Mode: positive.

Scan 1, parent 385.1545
strong (>30%): 273.0288 [C12H11NaO4P+ loss of C8H16] 385.1531 [C20H27NaO4P+ precursor]
medium (5-30%): 274.0318
weak (<5%): 291.0409 275.0342 292.0397
Assignment: [M+Na]+ of C20H27O4P, probably 2-Ethylhexyl diphenyl phosphate, CCCCC(CC)COP(=O)(Oc1ccccc1)Oc1ccccc1. Likely class: Organic phosphoric acids and derivatives. Observed at 7.5 min.
Ranked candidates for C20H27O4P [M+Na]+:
0.86 2-Ethylhexyl diphenyl phosphate, CCCCC(CC)COP(=O)(Oc1ccccc1)Oc1ccccc1
0.14 something else

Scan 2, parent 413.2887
strong (>30%): 395.2786 [C23H39O5+ loss of H2O] 311.2561 [C19H35O3+ loss of C4H6O3] 141.0550 [C7H9O3+]
medium (5-30%): 396.2836 312.2609 177.0771 159.0678 109.1022 [C8H13+] 135.1163 [C10H15+] 237.2177 397.2904 129.0550 [C6H9O3+] 142.0613 233.1173 136.1230 196.1124
Assignment: Best ion formula, uncertain: C23H41O6+. Observed at 7.5 min.

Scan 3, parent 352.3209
strong (>30%): 335.2947 [C22H39O2+ loss of NH3] 352.3192 [C22H42NO2+ precursor]
medium (5-30%): 336.2984 123.1189 95.0841 109.1005 [C8H13+] 223.1673 307.2984 [C21H39O+ loss of CH3NO] 237.1858 [C15H25O2+ loss of C7H17N] 153.1263 [C10H17O+ loss of C12H25NO] 121.1014 [C9H13+] 209.1889 [C14H25O+ loss of C8H17NO] 195.1720 149.1339 173.1308 337.3020 133.0946 163.1496
Assignment: The ion is C22H42NO2+. A better scan would help confirm this. Observed at 7.6 min.

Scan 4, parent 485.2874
strong (>30%): 485.2871 [C27H42NaO6+ precursor]
medium (5-30%): 311.2355 209.1161 293.2285 145.0997 171.1157 [C13H15+] 227.1781 294.2232 483.2673 141.0544 [C7H9O3+] 129.0727 213.1623 133.0993 135.0789 105.0704 [C8H9+] 131.0846 [C10H11+] 254.1037 159.1192
Assignment: Ion C27H42NaO6+, likely [M+Na]+ of C27H42O6; structure open. Another ion of the same compound would help confirm this. Observed at 7.6 min.

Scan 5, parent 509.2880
strong (>30%): 509.2877 [C29H42NaO6+ precursor]
medium (5-30%): 135.0803
weak (<5%): 136.0847 269.1177 [C17H17O3+] 107.0488 [C7H7O+] 255.1018 [C16H15O3+] 243.0341 136.0499 190.1018 387.1971 425.2325 191.1144 148.0471
Assignment: Best ion formula, uncertain: C29H42NaO6+. A better scan would help confirm this. Observed at 7.6 min.

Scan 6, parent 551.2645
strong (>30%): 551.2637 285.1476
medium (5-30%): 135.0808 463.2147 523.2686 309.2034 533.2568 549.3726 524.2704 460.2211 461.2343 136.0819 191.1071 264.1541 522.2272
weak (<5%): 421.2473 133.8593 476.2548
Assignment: Precursor loses CO to 523.2686. Tentative formulas, best first: C30H36FN4O5+ 0.10. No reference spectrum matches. Observed at 7.7 min.

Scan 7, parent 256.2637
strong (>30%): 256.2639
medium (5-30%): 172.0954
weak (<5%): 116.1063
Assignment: Best ion formula, uncertain: C16H34NO+. Observed at 7.7 min.

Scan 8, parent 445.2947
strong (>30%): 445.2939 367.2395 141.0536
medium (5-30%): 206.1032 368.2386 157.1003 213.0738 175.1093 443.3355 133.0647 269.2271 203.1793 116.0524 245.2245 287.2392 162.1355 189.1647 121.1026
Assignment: Best ion formula, uncertain: C27H41O5+. A better scan would help confirm this. Observed at 7.7 min.

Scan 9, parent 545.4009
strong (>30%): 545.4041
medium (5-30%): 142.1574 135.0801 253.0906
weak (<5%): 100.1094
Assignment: Best ion formula, uncertain: C28H58NaO8+. Another ion of the same compound would help confirm this. Observed at 7.7 min.

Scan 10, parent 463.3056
strong (>30%): 287.2376 [C20H31O+ loss of C7H12O5] 269.2260 [C20H29+ loss of C7H14O6] 203.1792 [C15H23+]
medium (5-30%): 133.1018 [C10H13+] 463.3037 [C27H43O6+ precursor] 288.2395 445.2939 [C27H41O5+ loss of H2O] 131.0842 119.0855 [C9H11+] 121.1016 [C9H13+] 189.1638 [C14H21+] 157.1018 [C12H13+] 145.0997 161.1335 446.2934 135.0795 185.1312 [C14H17+] 175.1472 [C13H19+]
Assignment: Best ion formula, uncertain: C27H43O6+. Observed at 7.7 min.

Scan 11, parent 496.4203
strong (>30%): 283.1745 [C12H27O7+]
medium (5-30%): 284.1783 133.0866 496.4219 [C26H58NO7+ precursor] 177.1120
weak (<5%): 479.3934 [C26H55O7+ loss of NH3] 135.0778 480.3976 134.0885 254.0929 285.1742 239.1469 285.1469 403.1886 494.5609 284.2238 133.1109 178.1111
Assignment: Ion C26H58NO7+, likely [M+NH4]+ of C26H54O7; structure open. A better scan would help confirm this. Observed at 7.7 min.
Ranked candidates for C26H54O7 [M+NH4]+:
0.33 3,6,9,12,15,18-Hexaoxadotriacontan-1-ol, CCCCCCCCCCCCCCOCCOCCOCCOCCOCCOCCO
0.67 something else

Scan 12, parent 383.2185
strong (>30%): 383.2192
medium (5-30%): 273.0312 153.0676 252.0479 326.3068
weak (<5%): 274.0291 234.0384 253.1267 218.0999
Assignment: The ion is C22H32NaO4+. Another ion of the same compound would help confirm this. Observed at 7.8 min.

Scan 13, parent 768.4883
strong (>30%): 149.0594 [C9H9O2+] 768.4878 [C41H70NO12+ precursor]
medium (5-30%): 150.0624 233.1897 [C16H25O+] 766.3954 765.3962 121.0621 277.2154 [C18H29O2+] 499.2816 105.0323 278.2224 367.2352
weak (<5%): 766.4940 497.3410 106.0393 191.1449
Assignment: Best ion formula, uncertain: C41H70NO12+. Another ion of the same compound would help confirm this. Observed at 7.8 min.

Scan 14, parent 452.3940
strong (>30%): 239.1494 [C10H23O6+]
medium (5-30%): 435.3656 [C24H51O6+ loss of NH3] 133.0865 240.1522 177.1101
weak (<5%): 452.3923 [C24H54NO6+ precursor] 421.2939 241.1555 436.3724 151.0954
Assignment: Tentatively CCCCCCCCCCCCCCOCCOCCOCCOCCOCCO or a related isomer (C24H50O6, [M+NH4]+). Likely class: Organooxygen compounds. Observed at 7.8 min.
Ranked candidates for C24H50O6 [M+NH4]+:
0.43 CCCCCCCCCCCCCCOCCOCCOCCOCCOCCO
0.05 CCCCCCCCCCCCC(C)OCCOCCOCCOCCOCCO (in silico)
0.52 something else

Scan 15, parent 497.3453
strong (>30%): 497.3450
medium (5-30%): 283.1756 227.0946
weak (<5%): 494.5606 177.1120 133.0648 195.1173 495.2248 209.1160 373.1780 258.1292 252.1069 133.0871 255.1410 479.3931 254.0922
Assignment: The ion is C26H50NaO7+. Another ion of the same compound would help confirm this. Observed at 7.8 min.

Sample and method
Organism: Cyanobacteria
MS platform: maXis
Study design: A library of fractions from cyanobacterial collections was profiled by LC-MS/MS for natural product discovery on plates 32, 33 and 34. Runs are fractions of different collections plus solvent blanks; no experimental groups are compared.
Title: Cyanobacteria Plate 32 33 34
Keywords: cyanobacterial extracts
Accession: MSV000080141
